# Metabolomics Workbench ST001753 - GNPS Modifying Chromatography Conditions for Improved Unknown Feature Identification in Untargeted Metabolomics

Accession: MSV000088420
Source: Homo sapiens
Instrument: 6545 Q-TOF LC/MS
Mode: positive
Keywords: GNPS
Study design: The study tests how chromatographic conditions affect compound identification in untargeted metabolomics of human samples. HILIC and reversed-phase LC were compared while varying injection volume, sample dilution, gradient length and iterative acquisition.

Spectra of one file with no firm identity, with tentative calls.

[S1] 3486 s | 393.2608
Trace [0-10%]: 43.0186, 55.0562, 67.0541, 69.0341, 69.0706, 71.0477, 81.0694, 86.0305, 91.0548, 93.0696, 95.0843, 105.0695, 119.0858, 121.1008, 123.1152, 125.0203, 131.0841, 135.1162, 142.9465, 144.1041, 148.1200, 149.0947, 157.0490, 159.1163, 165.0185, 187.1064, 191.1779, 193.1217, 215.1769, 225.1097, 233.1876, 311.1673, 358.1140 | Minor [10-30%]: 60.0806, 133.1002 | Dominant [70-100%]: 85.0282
Fragments with one fitting formula: 133.1002 C10H13+, 121.1008 C9H13+, 119.0858 C9H11+, 93.0696 C7H9+, 85.0282 C4H5O2+, 60.0806 C3H10N+. Commonly read as 85.0282 (the acylcarnitine marker), though other structures fit.

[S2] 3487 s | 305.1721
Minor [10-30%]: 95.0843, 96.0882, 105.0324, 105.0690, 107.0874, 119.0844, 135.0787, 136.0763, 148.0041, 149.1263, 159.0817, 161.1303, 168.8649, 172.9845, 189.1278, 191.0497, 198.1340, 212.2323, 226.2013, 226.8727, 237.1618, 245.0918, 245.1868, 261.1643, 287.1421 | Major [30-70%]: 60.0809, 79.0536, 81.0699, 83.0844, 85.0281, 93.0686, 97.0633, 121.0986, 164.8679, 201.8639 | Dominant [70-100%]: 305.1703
Fragments with one fitting formula: 105.0690 C8H9+, 85.0281 C4H5O2+, 81.0699 C6H9+, 79.0536 C6H7+, 60.0809 C3H10N+. Commonly read as 85.0281 (the acylcarnitine marker), though other structures fit.

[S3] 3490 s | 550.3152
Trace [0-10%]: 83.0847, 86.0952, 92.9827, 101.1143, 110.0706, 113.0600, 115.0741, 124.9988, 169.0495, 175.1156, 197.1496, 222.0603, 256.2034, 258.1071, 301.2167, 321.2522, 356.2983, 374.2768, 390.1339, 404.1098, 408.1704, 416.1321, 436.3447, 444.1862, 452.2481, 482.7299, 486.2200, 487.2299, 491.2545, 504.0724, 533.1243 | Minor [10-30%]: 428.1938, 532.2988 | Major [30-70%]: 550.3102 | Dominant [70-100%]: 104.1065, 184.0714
Fragments with one fitting formula: 104.1065 C5H14NO+, 83.0847 C6H11+. Commonly read as 104.1065 (choline), though other structures fit.

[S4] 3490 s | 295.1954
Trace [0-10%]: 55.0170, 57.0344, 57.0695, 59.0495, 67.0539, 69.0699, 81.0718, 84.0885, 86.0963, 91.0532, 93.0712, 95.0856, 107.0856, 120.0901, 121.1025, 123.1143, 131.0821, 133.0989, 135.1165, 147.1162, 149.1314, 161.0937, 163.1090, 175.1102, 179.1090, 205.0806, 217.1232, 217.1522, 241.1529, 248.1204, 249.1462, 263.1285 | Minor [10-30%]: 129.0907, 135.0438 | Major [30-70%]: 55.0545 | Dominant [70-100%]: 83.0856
Fragments with one fitting formula: 95.0856 C7H11+, 83.0856 C6H11+, 57.0695 C4H9+, 55.0545 C4H7+.

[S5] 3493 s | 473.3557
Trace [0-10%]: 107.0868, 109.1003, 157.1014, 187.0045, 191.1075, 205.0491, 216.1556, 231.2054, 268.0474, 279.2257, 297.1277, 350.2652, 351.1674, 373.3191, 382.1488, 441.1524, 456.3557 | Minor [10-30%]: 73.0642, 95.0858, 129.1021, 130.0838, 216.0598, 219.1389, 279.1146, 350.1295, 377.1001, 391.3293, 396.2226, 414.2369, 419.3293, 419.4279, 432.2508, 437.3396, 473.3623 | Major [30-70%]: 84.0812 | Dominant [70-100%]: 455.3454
Ranked ion formulas (unconfirmed): C25H49N2O6+, score 0.60. The first would be C25H48N2O6 as [M+H]+. If C25H49N2O6+: main product ions: 455.3454 C25H47N2O5+, 373.3191 C24H41N2O+, 231.2054 C12H27N2O2+, 205.0491 C11H9O4+, 157.1014 C12H13+, 129.1021 C6H13N2O+, 109.1003 C8H13+, 95.0858 C7H11+, 84.0812 C5H10N+, 73.0642 C4H9O+. Neutral losses: H2O to 455.3454.

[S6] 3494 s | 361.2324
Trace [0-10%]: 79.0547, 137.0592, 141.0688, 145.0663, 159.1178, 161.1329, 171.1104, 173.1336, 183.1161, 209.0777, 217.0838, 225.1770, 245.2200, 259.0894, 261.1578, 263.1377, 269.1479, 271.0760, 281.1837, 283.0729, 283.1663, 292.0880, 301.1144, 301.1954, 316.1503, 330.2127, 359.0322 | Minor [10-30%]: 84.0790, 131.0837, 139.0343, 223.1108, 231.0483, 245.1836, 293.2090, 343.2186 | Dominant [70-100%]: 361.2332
Fragments with one fitting formula: 161.1329 C12H17+, 141.0688 C11H9+, 79.0547 C6H7+.

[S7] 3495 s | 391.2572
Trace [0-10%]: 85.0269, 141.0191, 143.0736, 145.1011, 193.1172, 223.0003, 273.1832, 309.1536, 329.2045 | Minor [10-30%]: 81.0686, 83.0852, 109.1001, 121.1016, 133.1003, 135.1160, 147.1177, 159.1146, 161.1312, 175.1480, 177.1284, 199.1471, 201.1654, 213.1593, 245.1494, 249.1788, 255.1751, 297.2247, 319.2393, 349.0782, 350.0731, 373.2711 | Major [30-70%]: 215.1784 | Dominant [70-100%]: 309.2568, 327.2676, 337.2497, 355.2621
Fragments with one fitting formula: 145.1011 C11H13+, 135.1160 C10H15+, 133.1003 C10H13+, 121.1016 C9H13+, 83.0852 C6H11+.

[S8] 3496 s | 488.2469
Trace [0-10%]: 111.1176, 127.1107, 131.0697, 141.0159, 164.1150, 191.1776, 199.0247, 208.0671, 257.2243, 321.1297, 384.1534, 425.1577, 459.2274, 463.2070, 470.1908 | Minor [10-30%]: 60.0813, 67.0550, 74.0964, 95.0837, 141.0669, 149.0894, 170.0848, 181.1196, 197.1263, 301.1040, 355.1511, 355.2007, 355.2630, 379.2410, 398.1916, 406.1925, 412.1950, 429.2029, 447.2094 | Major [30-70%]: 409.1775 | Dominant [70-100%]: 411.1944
Fragments with one fitting formula: 74.0964 C4H12N+, 67.0550 C5H7+, 60.0813 C3H10N+.

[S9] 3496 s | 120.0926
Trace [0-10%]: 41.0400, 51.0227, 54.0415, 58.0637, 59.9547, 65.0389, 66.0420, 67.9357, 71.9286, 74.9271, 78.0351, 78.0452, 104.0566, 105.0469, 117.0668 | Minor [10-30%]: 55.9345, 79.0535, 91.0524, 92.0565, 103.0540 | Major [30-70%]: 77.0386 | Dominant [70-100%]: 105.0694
Fragments with one fitting formula: 105.0694 C8H9+, 79.0535 C6H7+, 77.0386 C6H5+.

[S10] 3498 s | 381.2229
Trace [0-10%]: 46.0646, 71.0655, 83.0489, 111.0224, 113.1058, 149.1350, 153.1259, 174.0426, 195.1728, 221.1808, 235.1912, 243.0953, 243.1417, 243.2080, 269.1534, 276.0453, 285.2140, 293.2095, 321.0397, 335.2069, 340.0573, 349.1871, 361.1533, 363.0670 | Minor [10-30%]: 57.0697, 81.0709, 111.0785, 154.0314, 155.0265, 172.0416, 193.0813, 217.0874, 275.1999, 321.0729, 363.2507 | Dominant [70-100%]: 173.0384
Fragments with one fitting formula: 57.0697 C4H9+, 46.0646 C2H8N+.

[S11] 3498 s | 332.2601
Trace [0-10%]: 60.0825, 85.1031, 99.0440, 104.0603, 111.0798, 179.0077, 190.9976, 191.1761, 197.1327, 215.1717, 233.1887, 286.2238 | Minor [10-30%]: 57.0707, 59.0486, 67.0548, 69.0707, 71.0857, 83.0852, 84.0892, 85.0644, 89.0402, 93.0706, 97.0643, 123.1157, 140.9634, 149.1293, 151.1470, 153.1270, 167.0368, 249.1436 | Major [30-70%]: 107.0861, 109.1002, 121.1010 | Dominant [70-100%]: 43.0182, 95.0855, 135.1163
Ranked ion formulas (unconfirmed): C18H38NO2S+, score 0.09. Fragments with one fitting formula: 121.1010 C9H13+, 107.0861 C8H11+, 99.0440 C5H7O2+, 95.0855 C7H11+, 83.0852 C6H11+, 71.0857 C5H11+, 67.0548 C5H7+, 59.0486 C3H7O+, 57.0707 C4H9+, 43.0182 C2H3O+.

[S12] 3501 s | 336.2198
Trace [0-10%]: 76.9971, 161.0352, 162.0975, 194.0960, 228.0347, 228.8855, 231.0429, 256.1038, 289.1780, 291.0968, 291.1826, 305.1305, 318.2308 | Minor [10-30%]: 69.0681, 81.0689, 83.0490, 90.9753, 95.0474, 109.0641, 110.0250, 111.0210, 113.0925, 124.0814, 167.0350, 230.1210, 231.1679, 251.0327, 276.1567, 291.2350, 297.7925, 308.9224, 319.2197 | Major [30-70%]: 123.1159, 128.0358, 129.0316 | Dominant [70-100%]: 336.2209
Fragments with one fitting formula: 123.1159 C9H15+, 81.0689 C6H9+.

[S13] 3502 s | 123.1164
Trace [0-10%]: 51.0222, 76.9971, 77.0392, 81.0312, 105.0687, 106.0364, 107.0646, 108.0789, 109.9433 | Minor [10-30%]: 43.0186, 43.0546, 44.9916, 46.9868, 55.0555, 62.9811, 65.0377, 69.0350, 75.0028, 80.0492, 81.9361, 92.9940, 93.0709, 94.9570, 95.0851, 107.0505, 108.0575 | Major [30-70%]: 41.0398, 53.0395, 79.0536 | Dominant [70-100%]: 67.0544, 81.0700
Tentative composition C9H15+. The call may need more than this one scan.
Peak assignments: m/z 95.0851 C7H11+ (C2H4 lost); m/z 81.0700 C6H9+ (C3H6 lost); m/z 79.0536 C6H7+ (C3H8 lost); m/z 67.0544 C5H7+ (C4H8 lost); m/z 65.0377 C5H5+ (C4H10 lost); m/z 53.0395 C4H5+ (C5H10 lost); m/z 51.0222 C4H3+ (C5H12 lost); m/z 43.0546 C3H7+ (C6H8 lost)

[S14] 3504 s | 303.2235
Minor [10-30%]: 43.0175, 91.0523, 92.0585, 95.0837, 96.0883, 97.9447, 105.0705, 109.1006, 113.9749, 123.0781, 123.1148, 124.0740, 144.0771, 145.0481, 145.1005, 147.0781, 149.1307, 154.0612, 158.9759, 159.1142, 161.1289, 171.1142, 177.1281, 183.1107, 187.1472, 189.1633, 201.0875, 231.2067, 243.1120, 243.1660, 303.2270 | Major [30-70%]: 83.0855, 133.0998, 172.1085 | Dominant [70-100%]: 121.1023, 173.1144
Fragments with one fitting formula: 83.0855 C6H11+, 43.0175 C2H3O+.

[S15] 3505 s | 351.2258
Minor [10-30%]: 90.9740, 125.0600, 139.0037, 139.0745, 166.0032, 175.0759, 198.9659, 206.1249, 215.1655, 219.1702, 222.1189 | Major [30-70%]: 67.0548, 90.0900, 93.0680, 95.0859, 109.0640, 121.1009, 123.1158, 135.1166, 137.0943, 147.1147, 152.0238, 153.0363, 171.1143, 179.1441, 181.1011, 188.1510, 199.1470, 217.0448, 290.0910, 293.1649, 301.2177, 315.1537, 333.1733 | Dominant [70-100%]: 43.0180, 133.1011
Ranked ion formulas (unconfirmed): C19H31N2O4+, score 0.09. Fragments with one fitting formula: 135.1166 C10H15+, 133.1011 C10H13+, 125.0600 C7H9O2+, 121.1009 C9H13+, 95.0859 C7H11+, 67.0548 C5H7+, 43.0180 C2H3O+.

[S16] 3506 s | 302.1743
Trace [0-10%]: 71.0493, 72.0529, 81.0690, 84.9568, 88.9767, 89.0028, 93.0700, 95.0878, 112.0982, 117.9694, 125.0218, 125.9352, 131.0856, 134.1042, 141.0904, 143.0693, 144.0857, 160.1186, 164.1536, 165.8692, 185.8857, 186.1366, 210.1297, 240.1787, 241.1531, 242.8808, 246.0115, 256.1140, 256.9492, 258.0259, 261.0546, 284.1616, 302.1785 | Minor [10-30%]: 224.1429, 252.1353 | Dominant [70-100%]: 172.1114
C18H24NO3+; most likely C18H23NO3 as [M+H]+. No structure assigned.
Peak assignments: m/z 224.1429 C16H18N+ (C2H6O3 lost); m/z 172.1114 C12H14N+; m/z 143.0693 C7H11O3+; m/z 141.0904 C8H13O2+; m/z 131.0856 C10H11+; m/z 93.0700 C7H9+; m/z 81.0690 C6H9+; m/z 71.0493 C4H7O+
Possible structures for C18H23NO3 [M+H]+ (probability): CCc1cccc2c3c([nH]c12)C(CC)(CC(=O)OC)OCC3 0.37; CCCC1(CC(=O)O)OCCc2c1[nH]c1c(CC)cccc21 0.16; CCc1cccc2c3c([nH]c12)C(CC(=O)O)(C(C)C)OCC3 0.07; CCCc1cccc2c3c([nH]c12)C(CC)(CC(=O)O)OCC3 0.04; none of these 0.36
